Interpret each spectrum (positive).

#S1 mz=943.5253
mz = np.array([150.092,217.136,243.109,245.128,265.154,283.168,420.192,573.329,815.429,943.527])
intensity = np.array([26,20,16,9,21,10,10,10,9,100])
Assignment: Low-mass fragments fit 150.092 C9H12NO+. RT 3.6 min.

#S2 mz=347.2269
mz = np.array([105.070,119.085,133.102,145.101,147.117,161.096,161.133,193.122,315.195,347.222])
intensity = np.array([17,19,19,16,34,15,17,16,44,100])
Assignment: Low-mass fragments fit 161.133 C12H17+, 147.117 C11H15+, 145.101 C11H13+, 133.102 C10H13+, 119.085 C9H11+, 105.070 C8H9+. RT 3.3 min.

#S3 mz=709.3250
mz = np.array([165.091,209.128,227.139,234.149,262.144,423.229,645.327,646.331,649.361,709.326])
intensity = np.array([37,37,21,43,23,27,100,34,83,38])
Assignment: Ion formula probably C35H50N4NaO8S+. This ion alone may not settle the call. RT 3.2 min.
Peak assignments: m/z 165.091 C10H13O2+; m/z 209.128 C11H17N2O2+; m/z 234.149 C14H20NO2+; m/z 262.144 C15H20NO3+; m/z 649.361 C34H50N4NaO7+ (loss of COS); m/z 709.326 C35H50N4NaO8S+ precursor

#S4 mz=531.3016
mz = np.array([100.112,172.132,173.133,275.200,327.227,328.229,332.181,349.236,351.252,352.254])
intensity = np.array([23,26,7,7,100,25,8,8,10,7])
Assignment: Ion formula probably C28H43N4O4S+. RT 3.7 min.
Peak assignments: m/z 100.112 C6H14N+; m/z 172.132 C9H18NO2+; m/z 275.200 C18H27O2+; m/z 327.227 C17H31N2O4+

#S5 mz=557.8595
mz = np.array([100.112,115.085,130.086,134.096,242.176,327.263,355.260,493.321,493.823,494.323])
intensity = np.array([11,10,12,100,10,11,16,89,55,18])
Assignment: Low-mass fragments fit 134.096 C9H12N+, 115.085 C5H11N2O+, 100.112 C6H14N+. RT 3.6 min.

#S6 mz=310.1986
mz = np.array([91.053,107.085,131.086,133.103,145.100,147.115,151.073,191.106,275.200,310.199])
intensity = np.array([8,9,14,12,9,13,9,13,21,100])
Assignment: Ion formula probably C15H29NNaO4+. This ion alone may not settle the call. RT 3.9 min.
Peak assignments: m/z 91.053 C7H7+; m/z 107.085 C8H11+; m/z 131.086 C10H11+; m/z 151.073 C7H12NaO2+; m/z 191.106 C12H15O2+; m/z 310.199 C15H29NNaO4+ precursor

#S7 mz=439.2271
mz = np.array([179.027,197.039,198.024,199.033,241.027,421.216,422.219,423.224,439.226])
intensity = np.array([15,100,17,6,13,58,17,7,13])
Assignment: Losses from the precursor: H2O to 421.216. Formula candidates: C22H35N2O5S+ 0.34. RT 3.7 min.

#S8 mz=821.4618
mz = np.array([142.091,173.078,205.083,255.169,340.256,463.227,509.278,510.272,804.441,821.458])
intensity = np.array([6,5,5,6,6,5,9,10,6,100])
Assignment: Ion formula probably C42H66N6NaO7S+. This ion alone may not settle the call. RT 3.7 min.

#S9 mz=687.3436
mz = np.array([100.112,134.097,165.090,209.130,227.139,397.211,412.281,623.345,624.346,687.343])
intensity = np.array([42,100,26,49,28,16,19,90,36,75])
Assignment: Ion formula probably C35H51N4O8S+. RT 3.2 min.
Peak assignments: m/z 100.112 C6H14N+; m/z 134.097 C9H12N+; m/z 209.130 C11H17N2O2+; m/z 227.139 C11H19N2O3+; m/z 687.343 C35H51N4O8S+ precursor

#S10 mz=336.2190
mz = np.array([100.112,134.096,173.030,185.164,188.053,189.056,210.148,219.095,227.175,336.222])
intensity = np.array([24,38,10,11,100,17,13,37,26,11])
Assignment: Low-mass fragments fit 134.096 C9H12N+, 100.112 C6H14N+. RT 3.3 min.

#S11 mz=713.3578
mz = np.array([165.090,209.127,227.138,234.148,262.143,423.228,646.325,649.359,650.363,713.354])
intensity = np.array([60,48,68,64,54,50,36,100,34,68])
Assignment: Ion formula probably C37H53N4O8S+. RT 3.2 min.
Peak assignments: m/z 165.090 C10H13O2+; m/z 209.127 C11H17N2O2+; m/z 227.138 C11H19N2O3+; m/z 234.148 C14H20NO2+; m/z 262.143 C15H20NO3+; m/z 646.325 C34H50N2O8S+•; m/z 713.354 C37H53N4O8S+ precursor

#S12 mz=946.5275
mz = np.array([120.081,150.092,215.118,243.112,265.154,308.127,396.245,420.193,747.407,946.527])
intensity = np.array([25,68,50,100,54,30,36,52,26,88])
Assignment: Low-mass fragments fit 120.081 C8H10N+. Possible markers: 120.081 (phenylalanine immonium). RT 3.5 min.

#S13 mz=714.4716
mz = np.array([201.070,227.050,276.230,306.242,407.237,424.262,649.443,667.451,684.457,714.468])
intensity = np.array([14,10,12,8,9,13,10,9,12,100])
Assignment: Losses from the precursor: CH2O to 684.457. RT 3.9 min.

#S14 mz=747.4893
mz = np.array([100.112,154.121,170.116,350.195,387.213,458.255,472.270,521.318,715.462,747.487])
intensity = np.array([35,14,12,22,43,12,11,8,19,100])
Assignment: [M+H]+ of C40H66N4O9; probably Symplostatin 3, CCC(C)C(C(CC(=O)N1CCCC1C(OC)C(C)C(=O)OC(Cc1ccccc1)C(=O)O)OC)N(C)C(=O)C(NC(=O)C(C(C)C)N(C)C)C(C)C or a near isomer. RT 3.3 min.
Peak assignments: m/z 100.112 C6H14N+; m/z 350.195 C19H28NO5+; m/z 387.213 C18H31N2O7+; m/z 458.255 C26H36NO6+; m/z 472.270 C27H38NO6+; m/z 521.318 C23H45N4O9+; m/z 715.462 C39H63N4O8+ (loss of CH4O); m/z 747.487 C40H67N4O9+ precursor
Ranked candidates for C40H66N4O9 [M+H]+: Symplostatin 3, CCC(C)C(C(CC(=O)N1CCCC1C(OC)C(C)C(=O)OC(Cc1ccccc1)C(=O)O)OC)N(C)C(=O)C(NC(=O)C(C(C)C)N(C)C)C(C)C 0.71; none of these 0.29

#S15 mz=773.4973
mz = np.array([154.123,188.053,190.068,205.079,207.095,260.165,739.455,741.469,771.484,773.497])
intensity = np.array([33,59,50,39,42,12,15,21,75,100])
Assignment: Losses from the precursor: CH4O to 741.469. Low-mass fragments fit 154.123 C9H16NO+. RT 3.2 min.

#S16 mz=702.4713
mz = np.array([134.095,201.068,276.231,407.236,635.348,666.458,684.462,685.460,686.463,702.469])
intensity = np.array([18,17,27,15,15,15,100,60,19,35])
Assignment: Losses from the precursor: H2O to 684.462. RT 3.3 min.

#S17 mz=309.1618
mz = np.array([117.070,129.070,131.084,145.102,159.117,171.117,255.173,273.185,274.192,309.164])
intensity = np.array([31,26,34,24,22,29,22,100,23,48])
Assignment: Losses from the precursor: HCl to 273.185. Low-mass fragments fit 171.117 C13H15+, 159.117 C12H15+, 129.070 C10H9+, 117.070 C9H9+. Formula candidates: C18H26ClO2+ 0.46. RT 3.7 min.

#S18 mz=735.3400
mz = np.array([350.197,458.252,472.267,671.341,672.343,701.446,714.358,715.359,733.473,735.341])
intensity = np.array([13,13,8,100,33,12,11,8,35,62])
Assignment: Likely formula C37H52N4O8S ([M+Na]+, ion C37H52N4NaO8S+). This ion alone may not settle the call. RT 3.3 min.

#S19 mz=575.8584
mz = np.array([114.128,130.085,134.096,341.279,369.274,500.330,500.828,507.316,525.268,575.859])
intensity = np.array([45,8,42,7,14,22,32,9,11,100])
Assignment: Losses from the precursor: C2H5NO2 to 500.828. Low-mass fragments fit 134.096 C9H12N+, 114.128 C7H16N+. RT 3.5 min.

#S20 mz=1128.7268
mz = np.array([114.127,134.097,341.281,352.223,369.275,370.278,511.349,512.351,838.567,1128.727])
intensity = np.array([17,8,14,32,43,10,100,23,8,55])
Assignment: Low-mass fragments fit 134.097 C9H12N+, 114.127 C7H16N+. RT 3.4 min.

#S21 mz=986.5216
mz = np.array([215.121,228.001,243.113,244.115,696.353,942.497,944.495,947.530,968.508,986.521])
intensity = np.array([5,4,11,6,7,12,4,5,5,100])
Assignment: Losses from the precursor: H2O to 968.508. RT 3.5 min.

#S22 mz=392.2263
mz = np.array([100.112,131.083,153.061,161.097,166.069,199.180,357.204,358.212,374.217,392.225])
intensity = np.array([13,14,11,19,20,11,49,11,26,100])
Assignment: Ion formula probably C22H34NO3S+. A better scan would help confirm this. RT 3.7 min.
Peak assignments: m/z 100.112 C6H14N+; m/z 153.061 C8H11NS+•; m/z 161.097 C11H13O+; m/z 166.069 C9H12NS+; m/z 374.217 C22H32NO2S+ (loss of H2O); m/z 392.225 C22H34NO3S+ precursor

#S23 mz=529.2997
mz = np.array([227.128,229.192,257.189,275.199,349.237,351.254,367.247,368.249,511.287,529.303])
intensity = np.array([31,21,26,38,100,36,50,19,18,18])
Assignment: Losses from the precursor: H2O to 511.287, C6H10O5 to 367.247, C6H12O6 to 349.237. RT 3.5 min.

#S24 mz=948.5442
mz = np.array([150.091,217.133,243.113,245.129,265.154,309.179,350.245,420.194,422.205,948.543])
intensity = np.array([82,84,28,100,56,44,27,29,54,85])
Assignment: Unassigned. RT 3.6 min.

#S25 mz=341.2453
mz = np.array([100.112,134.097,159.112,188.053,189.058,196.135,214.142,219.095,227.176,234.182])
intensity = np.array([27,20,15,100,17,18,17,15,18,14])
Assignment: Low-mass fragments fit 134.097 C9H12N+, 100.112 C6H14N+. RT 3.6 min.

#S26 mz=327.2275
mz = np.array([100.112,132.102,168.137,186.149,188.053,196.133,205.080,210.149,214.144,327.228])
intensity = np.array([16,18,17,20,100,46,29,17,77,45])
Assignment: Low-mass fragments fit 100.112 C6H14N+. RT 3.4 min.

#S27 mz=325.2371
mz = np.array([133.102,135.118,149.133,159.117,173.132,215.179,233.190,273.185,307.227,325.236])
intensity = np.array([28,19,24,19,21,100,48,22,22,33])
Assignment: Likely the lipid MG 16:3 (C19H32O4, [M+H]+). RT 3.7 min.
Peak assignments: m/z 135.118 C10H15+; m/z 149.133 C11H17+; m/z 159.117 C12H15+; m/z 173.132 C13H17+; m/z 215.179 C16H23+; m/z 233.190 C16H25O+ (loss of C3H8O3); m/z 273.185 C18H25O2+ (loss of CH8O2); m/z 307.227 C19H31O3+ (loss of H2O); m/z 325.236 C19H33O4+ precursor

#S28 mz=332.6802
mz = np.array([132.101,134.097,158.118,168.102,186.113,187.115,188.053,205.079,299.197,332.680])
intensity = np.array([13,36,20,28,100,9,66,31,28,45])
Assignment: No confident match or formula. RT 3.2 min.

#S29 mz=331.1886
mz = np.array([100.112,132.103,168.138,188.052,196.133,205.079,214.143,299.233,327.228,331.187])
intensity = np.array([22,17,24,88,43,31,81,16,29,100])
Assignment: Ion formula probably C18H28NaO4+. The call may need more than this one scan. Much of the strong signal is not assigned to this ion. RT 3.7 min.

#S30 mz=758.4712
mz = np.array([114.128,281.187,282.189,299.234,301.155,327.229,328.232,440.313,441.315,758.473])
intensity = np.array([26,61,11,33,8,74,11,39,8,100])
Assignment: Ion formula probably C40H64N5O9+. RT 3.1 min.
Peak assignments: m/z 114.128 C7H16N+; m/z 281.187 C15H25N2O3+; m/z 299.234 C16H31N2O3+; m/z 301.155 C17H21N2O3+; m/z 758.473 C40H64N5O9+ precursor

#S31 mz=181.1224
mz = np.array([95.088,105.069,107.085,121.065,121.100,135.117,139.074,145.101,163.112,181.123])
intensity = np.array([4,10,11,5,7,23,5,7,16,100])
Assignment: Likely Dihydroactinidiolide, CC1(C)CCCC2(C)OC(=O)C=C12 (C11H16O2, [M+H]+). Likely class: Benzofurans. RT 3.2 min.
Peak assignments: m/z 105.069 C8H9+ (loss of C3H8O2); m/z 107.085 C8H11+ (loss of C3H6O2); m/z 121.065 C8H9O+ (loss of C3H8O); m/z 121.100 C9H13+ (loss of C2H4O2); m/z 135.117 C10H15+ (loss of CH2O2); m/z 139.074 C8H11O2+ (loss of C3H6); m/z 145.101 C11H13+ (loss of 2 H2O); m/z 163.112 C11H15O+ (loss of H2O); m/z 181.123 C11H17O2+ precursor
Ranked candidates for C11H16O2 [M+H]+: Dihydroactinidiolide, CC1(C)CCCC2(C)OC(=O)C=C12 0.80; none of these 0.20

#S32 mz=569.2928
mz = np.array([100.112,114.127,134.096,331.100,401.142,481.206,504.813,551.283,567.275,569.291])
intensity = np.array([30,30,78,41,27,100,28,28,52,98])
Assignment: Ion formula probably C27H46NaO11+. This ion alone may not settle the call. RT 3.4 min.

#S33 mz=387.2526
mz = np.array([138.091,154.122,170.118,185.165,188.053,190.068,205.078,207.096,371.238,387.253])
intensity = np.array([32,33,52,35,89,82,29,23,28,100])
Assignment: Low-mass fragments fit 170.118 C9H16NO2+. RT 3.2 min.

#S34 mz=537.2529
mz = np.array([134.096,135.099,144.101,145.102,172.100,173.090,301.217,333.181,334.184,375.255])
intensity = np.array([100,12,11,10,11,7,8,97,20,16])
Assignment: Likely formula C29H36N4O4S ([M+H]+, ion C29H37N4O4S+). RT 3.6 min.
Peak assignments: m/z 134.096 C9H12N+; m/z 145.102 C11H13+; m/z 172.100 C11H12N2+•; m/z 301.217 C20H29O2+; m/z 333.181 C18H25N2O4+
Ranked candidates for C29H36N4O4S [M+H]+: CC(O)C(=O)NC(C(=O)N(C)C(Cc1ccccc1)C(=O)NC(Cc1ccccc1)c1nccs1)C(C)C (in silico) 0.08; COCC(=O)NC(C(=O)N(C)C(Cc1ccccc1)C(=O)NC(Cc1ccccc1)c1nccs1)C(C)C (in silico) 0.04; none of these 0.88

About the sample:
Organism or sample type: Cyanobacteria
Mass spectrometer: maXis
Title: Cyanobacteria Plate 32 33 34
MassIVE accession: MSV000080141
